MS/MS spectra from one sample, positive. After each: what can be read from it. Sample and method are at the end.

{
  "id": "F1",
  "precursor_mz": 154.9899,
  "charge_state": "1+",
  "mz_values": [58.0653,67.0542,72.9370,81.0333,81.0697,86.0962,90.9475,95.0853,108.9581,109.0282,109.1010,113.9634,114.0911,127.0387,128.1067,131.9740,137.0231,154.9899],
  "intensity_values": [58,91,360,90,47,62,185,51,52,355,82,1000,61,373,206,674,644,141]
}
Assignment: Likely iron adduct ion: FeC4H7N2O+. Estimated probability 0.93. Observed at 2.9 min.

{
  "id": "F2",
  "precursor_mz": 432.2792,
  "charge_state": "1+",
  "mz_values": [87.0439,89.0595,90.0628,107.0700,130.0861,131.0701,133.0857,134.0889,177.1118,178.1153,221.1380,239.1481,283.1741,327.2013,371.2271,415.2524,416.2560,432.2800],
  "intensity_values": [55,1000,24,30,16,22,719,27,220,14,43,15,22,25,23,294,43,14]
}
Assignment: [M+NH4]+ of C18H38O10, probably Nonaethylene glycol, OCCOCCOCCOCCOCCOCCOCCOCCOCCO. Class: Organooxygen compounds. Estimated probability 0.88. Observed at 2.9 min.
Candidates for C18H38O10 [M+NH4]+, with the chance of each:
Nonaethylene glycol, OCCOCCOCCOCCOCCOCCOCCOCCOCCO (0.88)
other (0.12)
Peaks:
m/z 432.2800 C18H42NO10+ precursor
m/z 415.2524 C18H39O10+ (NH3 lost)
m/z 221.1380 C10H21O5+ (piece *CCOCCOCCOCCOCCO)
m/z 177.1118 C8H17O4+ (piece *CCOCCOCCOCCO)
m/z 133.0857 C6H13O3+ (piece *CCOCCOCCO)
m/z 89.0595 C4H9O2+ (piece *CCOCCO)
m/z 87.0439 C4H7O2+

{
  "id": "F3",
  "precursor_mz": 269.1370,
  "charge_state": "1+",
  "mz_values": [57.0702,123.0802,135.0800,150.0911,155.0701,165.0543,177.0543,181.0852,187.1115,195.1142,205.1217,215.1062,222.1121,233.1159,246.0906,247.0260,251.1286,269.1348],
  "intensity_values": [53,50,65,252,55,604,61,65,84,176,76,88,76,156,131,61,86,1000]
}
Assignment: Mass differences fit 2 H2O to 233.1159, 3 H2O to 215.1062, CH2O2 + H2O to 205.1217. By mass alone: 155.0701 C8H11O3+, 150.0911 C9H12NO+, 135.0800 C9H11O+, 123.0802 C8H11O+, 57.0702 C4H9+. Observed at 2.8 min.

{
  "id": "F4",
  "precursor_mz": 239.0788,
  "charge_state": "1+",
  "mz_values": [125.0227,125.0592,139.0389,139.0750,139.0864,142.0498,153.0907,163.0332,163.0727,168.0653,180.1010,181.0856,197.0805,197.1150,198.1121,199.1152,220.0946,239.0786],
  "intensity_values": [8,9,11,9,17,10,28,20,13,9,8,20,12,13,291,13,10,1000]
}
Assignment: Composition C12H12N2NaO2+; not identified further. Another ion of the same compound would help confirm this. Observed at 3.0 min.

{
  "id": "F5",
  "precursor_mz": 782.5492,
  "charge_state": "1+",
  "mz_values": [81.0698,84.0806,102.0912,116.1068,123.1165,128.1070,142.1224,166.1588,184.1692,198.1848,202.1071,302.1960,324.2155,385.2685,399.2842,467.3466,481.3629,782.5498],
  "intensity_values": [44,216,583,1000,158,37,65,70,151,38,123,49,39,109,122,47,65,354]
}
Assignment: By mass alone: 166.1588 C11H20N+, 142.1224 C8H16NO+, 123.1165 C9H15+, 116.1068 C6H14NO+, 102.0912 C5H12NO+, 84.0806 C5H10N+. Commonly read as 84.0806 (lysine or pipecolate immonium), though other structures fit. Observed at 2.8 min.

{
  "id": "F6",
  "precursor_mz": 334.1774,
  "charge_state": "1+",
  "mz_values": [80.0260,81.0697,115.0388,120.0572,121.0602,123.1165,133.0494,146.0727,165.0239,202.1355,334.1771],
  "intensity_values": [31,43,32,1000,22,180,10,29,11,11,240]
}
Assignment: C16H29ClNO4+; most likely C16H28ClNO4 as [M+H]+. No structure assigned. Estimated probability 0.77. Observed at 2.9 min.
Candidates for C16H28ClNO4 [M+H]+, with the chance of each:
CC1(C)CC(OC(=O)CCCC(=O)O)CC(C)(C)N1CCCl (in silico) (0.14)
other (0.86)
Peaks:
m/z 334.1771 C16H29ClNO4+ precursor
m/z 123.1165 C9H15+
m/z 120.0572 C5H11ClN+
m/z 81.0697 C6H9+

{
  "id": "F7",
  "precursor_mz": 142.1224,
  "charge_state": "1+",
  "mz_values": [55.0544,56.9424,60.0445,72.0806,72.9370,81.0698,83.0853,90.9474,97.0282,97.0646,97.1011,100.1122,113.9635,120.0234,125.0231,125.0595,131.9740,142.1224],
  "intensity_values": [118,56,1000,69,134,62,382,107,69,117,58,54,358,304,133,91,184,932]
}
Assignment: C8H16NO+; most likely C8H15NO as [M+H]+. No structure assigned. Estimated probability 0.79. Observed at 2.9 min.
Peaks:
m/z 142.1224 C8H16NO+ precursor
m/z 100.1122 C6H14N+ (C2H2O lost)
m/z 97.1011 C7H13+ (CH3NO lost)
m/z 97.0646 C6H9O+ (C2H7N lost)
m/z 83.0853 C6H11+ (C2H5NO lost)
m/z 81.0698 C6H9+ (C2H7NO lost)
m/z 72.0806 C4H10N+ (C4H6O lost)
m/z 60.0445 C2H6NO+ (C6H10 lost)
m/z 55.0544 C4H7+ (C4H9NO lost)

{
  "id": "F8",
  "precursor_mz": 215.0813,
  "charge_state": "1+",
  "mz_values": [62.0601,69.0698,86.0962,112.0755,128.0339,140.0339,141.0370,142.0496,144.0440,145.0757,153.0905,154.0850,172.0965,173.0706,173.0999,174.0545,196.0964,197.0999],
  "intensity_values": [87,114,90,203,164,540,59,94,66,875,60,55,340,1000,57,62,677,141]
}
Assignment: C12H11N2O2+; most likely C12H10N2O2 as [M+H]+. No structure assigned. Observed at 2.9 min.

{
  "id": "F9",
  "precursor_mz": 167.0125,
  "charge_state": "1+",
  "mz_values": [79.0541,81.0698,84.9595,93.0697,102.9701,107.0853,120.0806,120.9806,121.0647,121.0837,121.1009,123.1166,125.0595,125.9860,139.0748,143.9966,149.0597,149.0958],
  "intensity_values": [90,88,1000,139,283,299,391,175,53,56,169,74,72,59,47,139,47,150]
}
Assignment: Likely calcium adduct ion: CaC5H7N2O2+. Estimated probability 0.54. Observed at 2.9 min.

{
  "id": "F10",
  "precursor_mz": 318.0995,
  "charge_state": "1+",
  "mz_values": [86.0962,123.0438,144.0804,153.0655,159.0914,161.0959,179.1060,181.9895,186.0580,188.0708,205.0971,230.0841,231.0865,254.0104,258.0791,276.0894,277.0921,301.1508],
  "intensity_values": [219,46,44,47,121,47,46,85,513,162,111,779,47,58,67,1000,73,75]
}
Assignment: Mass differences fit C2H2O to 276.0894, C5H8O4 to 186.0580. By mass alone: 159.0914 C10H11N2+, 86.0962 C5H12N+. Commonly read as 86.0962 (leucine or isoleucine immonium), though other structures fit. Observed at 3.1 min.

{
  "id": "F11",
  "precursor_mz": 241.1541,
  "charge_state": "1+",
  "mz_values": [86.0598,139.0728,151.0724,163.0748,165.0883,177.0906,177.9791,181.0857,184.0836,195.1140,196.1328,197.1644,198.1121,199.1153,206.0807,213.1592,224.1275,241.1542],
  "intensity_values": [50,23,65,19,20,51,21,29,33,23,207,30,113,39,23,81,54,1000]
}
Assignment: Ion formula probably C12H21N2O3+. Estimated probability 0.77. Observed at 2.9 min.
Peaks:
m/z 241.1542 C12H21N2O3+ precursor
m/z 224.1275 C12H18NO3+ (NH3 lost)
m/z 213.1592 C11H21N2O2+ (CO lost)
m/z 198.1121 C10H16NO3+ (C2H5N lost)
m/z 197.1644 C11H21N2O+ (CO2 lost)
m/z 196.1328 C11H18NO2+ (CH3NO lost)
m/z 184.0836 C8H12N2O3+•
m/z 181.0857 C10H13O3+ (C2H8N2 lost)
m/z 177.0906 C11H13O2+ (CH8N2O lost)
m/z 163.0748 C10H11O2+ (C2H10N2O lost)
m/z 86.0598 C4H8NO+

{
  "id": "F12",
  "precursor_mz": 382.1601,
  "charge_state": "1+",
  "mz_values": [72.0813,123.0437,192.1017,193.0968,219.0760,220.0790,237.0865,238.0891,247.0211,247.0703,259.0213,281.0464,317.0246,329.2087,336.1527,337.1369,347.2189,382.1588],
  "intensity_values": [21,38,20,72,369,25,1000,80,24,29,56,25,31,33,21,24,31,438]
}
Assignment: Ion formula probably C17H24N3O7+. Estimated probability 0.65. Observed at 2.9 min.
Peaks:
m/z 382.1588 C17H24N3O7+ precursor
m/z 237.0865 C11H13N2O4+
m/z 219.0760 C11H11N2O3+
m/z 193.0968 C10H13N2O2+

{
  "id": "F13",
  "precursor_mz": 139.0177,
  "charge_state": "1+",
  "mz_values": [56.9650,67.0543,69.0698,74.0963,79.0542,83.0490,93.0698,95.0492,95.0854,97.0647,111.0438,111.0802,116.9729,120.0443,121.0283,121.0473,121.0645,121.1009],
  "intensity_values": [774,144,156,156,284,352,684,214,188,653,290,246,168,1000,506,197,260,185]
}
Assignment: Not annotated. Observed at 3.0 min.

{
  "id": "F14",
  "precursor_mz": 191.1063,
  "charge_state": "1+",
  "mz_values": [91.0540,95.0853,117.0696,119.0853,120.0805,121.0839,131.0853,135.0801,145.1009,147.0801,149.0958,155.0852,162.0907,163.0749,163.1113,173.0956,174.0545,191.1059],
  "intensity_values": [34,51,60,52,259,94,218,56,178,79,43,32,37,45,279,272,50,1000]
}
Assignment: Mass differences fit H2O to 173.0956, CO to 163.1113, CH2O2 to 145.1009, C2H4O2 to 131.0853. By mass alone: 163.1113 C11H15O+, 149.0958 C10H13O+, 145.1009 C11H13+, 135.0801 C9H11O+, 131.0853 C10H11+, 120.0805 C8H10N+, 119.0853 C9H11+, 117.0696 C9H9+, 95.0853 C7H11+, 91.0540 C7H7+. Commonly read as 120.0805 (phenylalanine immonium), though other structures fit. Observed at 2.8 min.

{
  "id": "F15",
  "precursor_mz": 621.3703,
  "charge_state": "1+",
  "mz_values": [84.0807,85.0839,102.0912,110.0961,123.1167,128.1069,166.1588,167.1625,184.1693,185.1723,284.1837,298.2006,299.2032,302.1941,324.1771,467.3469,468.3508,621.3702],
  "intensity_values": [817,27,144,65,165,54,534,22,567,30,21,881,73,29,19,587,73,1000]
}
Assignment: By mass alone: 166.1588 C11H20N+, 128.1069 C7H14NO+, 123.1167 C9H15+, 110.0961 C7H12N+, 102.0912 C5H12NO+, 84.0807 C5H10N+. Commonly read as 84.0807 (lysine or pipecolate immonium), though other structures fit. Observed at 3.0 min.

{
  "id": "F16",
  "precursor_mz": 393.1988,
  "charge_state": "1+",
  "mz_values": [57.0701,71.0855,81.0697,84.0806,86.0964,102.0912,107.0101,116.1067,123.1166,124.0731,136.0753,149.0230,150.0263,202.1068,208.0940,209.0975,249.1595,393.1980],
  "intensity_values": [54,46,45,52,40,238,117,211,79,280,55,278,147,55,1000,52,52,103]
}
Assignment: Ion formula probably C18H30N2NaO6+. Estimated probability 0.88. Observed at 2.9 min.
Peaks:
m/z 393.1980 C18H30N2NaO6+ precursor
m/z 249.1595 C14H21N2O2+
m/z 208.0940 C9H15NNaO3+
m/z 202.1068 C9H16NO4+
m/z 149.0230 C8H5O3+
m/z 136.0753 C8H10NO+
m/z 124.0731 C5H11NNaO+
m/z 123.1166 C9H15+
m/z 116.1067 C6H14NO+
m/z 107.0101 C4H4NaO2+
m/z 102.0912 C5H12NO+
m/z 86.0964 C5H12N+
m/z 84.0806 C5H10N+
m/z 81.0697 C6H9+
m/z 71.0855 C5H11+
m/z 57.0701 C4H9+

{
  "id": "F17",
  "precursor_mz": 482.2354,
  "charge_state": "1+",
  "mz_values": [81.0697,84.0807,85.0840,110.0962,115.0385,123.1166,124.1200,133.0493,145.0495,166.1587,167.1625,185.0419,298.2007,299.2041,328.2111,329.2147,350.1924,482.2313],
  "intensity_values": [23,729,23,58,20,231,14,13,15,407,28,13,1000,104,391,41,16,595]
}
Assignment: By mass alone: 166.1587 C11H20N+, 123.1166 C9H15+, 110.0962 C7H12N+, 84.0807 C5H10N+. Commonly read as 84.0807 (lysine or pipecolate immonium), though other structures fit. Observed at 3.0 min.

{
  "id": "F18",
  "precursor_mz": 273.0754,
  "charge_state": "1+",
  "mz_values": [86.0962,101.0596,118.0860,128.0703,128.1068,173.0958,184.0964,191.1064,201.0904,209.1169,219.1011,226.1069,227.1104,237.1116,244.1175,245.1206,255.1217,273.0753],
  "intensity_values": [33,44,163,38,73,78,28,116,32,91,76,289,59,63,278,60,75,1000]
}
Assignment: By mass alone: 128.1068 C7H14NO+, 128.0703 C6H10NO2+, 118.0860 C5H12NO2+, 101.0596 C5H9O2+, 86.0962 C5H12N+. Observed at 2.9 min.

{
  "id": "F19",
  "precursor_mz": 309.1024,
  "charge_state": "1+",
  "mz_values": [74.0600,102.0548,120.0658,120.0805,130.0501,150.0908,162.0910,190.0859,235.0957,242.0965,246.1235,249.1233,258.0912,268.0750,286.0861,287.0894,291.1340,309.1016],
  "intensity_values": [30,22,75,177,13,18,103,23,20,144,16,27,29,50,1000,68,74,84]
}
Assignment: By mass alone: 120.0805 C8H10N+, 120.0658 C4H10NO3+. Commonly read as 120.0805 (phenylalanine immonium), though other structures fit. Observed at 2.9 min.

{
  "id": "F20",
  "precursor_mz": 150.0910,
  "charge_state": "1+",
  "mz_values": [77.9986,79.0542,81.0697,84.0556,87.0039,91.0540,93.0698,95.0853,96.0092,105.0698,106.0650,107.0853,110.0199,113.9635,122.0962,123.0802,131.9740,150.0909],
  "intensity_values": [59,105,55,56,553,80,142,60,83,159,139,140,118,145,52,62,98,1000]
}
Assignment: Composition C9H12NO+; not identified further. Observed at 2.9 min.

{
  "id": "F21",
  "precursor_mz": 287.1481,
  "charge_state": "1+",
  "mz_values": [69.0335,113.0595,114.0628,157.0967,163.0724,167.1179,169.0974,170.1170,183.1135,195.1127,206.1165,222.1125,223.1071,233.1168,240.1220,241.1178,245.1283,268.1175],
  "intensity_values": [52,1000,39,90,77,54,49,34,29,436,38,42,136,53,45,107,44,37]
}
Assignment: Ion formula probably C14H23O6+. Estimated probability 0.58. Observed at 2.9 min.
Candidates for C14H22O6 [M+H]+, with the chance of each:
C=C(C)C(=O)OCCOCCOCCOC(=O)C(=C)C (0.43)
other (0.57)
Peaks:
m/z 233.1168 C14H17O3+ (3 H2O lost)
m/z 113.0595 C6H9O2+
m/z 69.0335 C4H5O+

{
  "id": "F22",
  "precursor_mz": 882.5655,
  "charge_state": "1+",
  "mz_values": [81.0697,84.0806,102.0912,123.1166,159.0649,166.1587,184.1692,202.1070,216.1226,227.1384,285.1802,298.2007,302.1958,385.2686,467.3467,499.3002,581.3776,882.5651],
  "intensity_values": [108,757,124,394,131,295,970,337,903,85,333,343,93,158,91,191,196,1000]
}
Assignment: By mass alone: 166.1587 C11H20N+, 159.0649 C7H11O4+, 123.1166 C9H15+, 102.0912 C5H12NO+, 84.0806 C5H10N+, 81.0697 C6H9+. Commonly read as 84.0806 (lysine or pipecolate immonium), though other structures fit. Observed at 3.0 min.

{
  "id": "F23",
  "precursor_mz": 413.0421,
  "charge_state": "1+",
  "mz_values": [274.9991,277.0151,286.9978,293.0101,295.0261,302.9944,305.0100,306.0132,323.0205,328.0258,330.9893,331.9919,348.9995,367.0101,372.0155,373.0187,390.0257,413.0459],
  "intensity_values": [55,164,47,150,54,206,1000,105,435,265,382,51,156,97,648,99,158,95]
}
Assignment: Likely iron adduct ion: FeC18H17N2O6+. Estimated probability 0.66. Observed at 3.0 min.

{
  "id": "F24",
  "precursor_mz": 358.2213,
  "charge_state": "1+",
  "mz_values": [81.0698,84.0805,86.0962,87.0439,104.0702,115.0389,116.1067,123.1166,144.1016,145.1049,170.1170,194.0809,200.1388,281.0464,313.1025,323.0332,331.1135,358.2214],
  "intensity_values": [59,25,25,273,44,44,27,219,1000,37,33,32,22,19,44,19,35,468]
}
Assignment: C18H32NO6+; most likely C18H31NO6 as [M+H]+. No structure assigned. Estimated probability 0.70. Observed at 2.8 min.
Peaks:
m/z 358.2214 C18H32NO6+ precursor
m/z 144.1016 C7H14NO2+
m/z 123.1166 C9H15+
m/z 115.0389 C5H7O3+
m/z 104.0702 C4H10NO2+
m/z 87.0439 C4H7O2+
m/z 81.0698 C6H9+

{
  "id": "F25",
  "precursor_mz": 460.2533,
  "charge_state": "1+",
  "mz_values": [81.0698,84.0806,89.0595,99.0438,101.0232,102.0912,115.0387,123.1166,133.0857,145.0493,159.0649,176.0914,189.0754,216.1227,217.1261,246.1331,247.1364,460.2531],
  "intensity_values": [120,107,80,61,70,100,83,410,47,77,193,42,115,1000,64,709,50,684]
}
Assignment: Ion formula probably C22H38NO9+. Estimated probability 0.87. Observed at 3.0 min.
Peaks:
m/z 460.2531 C22H38NO9+ precursor
m/z 246.1331 C11H20NO5+
m/z 216.1227 C10H18NO4+
m/z 189.0754 C8H13O5+
m/z 176.0914 C7H14NO4+
m/z 159.0649 C7H11O4+
m/z 145.0493 C6H9O4+
m/z 133.0857 C6H13O3+
m/z 123.1166 C9H15+
m/z 115.0387 C5H7O3+
m/z 102.0912 C5H12NO+
m/z 101.0232 C4H5O3+
m/z 99.0438 C5H7O2+
m/z 89.0595 C4H9O2+
m/z 84.0806 C5H10N+
m/z 81.0698 C6H9+

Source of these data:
Sample origin: Alternaria
MS platform: Q Exactive
Method: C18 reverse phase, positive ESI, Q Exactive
Material: fungal culture extract
Time: 3 weeks
Extract: ethyl acetate
Title: Chemical and Genetic Fungal Diversity
Accession: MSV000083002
